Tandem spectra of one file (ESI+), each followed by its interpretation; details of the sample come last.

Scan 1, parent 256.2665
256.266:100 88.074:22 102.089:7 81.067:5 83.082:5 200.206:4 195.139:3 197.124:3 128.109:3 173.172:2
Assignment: Mass differences fit C4H8 to 200.206. By mass alone: 128.109 C7H14NO+. Formula: undetermined. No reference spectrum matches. RT 6.9 min.

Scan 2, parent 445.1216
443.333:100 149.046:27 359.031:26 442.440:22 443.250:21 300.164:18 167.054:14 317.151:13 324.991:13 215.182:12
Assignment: Ion formula probably C23H20F3N2O2S+. Another ion of the same compound would help confirm this. Much of the strong signal is not assigned to this ion. RT 6.8 min.

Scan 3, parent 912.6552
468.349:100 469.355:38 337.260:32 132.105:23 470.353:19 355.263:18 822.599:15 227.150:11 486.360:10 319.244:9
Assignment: Ion formula probably C54H90NO10+. (p = 0.54). RT 6.9 min.
Peaks:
  822.599 C50H80NO8+ loss of C4H10O2
  486.360 C30H48NO4+
  469.355 C27H49O6+
  468.349 C30H46NO3+
  355.263 C24H35O2+
  337.260 C17H37O6+
  319.244 C24H31+

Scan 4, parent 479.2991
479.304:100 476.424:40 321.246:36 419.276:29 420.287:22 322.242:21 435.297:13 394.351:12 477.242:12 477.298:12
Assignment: Composition C25H44NaO7+; not identified further. A better scan would help confirm this. RT 6.9 min.

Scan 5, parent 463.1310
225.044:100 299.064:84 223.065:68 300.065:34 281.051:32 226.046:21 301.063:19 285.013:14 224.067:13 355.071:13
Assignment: Formula: undetermined. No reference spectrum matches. RT 6.8 min.

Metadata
MS platform: maXis
Study design: Synthetic mixtures of conjugated bile acids were made by coupling bile acids with amino acids and analysed by LC-MS/MS to build reference spectra. These standards support reverse metabolomics searches of public data. There are no biological groups to compare.
Run details: run type: standard; method: maXis Q-ToF LC-MS/MS; material: synthetic conjugated bile acid mixture (bile acids CA, CDCA, DCA, HDCA, UDCA, muricholic acids with amino acids)
Data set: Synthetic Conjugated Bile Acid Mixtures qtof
